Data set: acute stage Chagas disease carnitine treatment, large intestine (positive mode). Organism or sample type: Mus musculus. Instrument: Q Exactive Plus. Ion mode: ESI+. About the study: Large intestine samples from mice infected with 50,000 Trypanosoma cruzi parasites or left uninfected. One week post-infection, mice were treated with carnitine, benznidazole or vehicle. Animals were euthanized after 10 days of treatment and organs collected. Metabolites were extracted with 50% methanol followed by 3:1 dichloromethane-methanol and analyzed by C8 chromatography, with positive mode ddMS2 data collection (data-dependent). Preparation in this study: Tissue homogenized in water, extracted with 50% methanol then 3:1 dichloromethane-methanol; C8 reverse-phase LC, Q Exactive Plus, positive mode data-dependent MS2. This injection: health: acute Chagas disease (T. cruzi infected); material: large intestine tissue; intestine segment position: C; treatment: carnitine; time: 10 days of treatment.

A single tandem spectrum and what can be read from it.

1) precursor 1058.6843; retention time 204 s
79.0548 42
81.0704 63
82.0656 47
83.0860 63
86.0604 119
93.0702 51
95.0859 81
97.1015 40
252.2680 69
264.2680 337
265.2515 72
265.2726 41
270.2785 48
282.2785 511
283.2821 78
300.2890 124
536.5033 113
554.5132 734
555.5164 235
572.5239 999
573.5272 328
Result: Best ion formula, uncertain: C52H100NO20+. This ion alone may not settle the call. Much of the strong signal is not assigned to this ion.
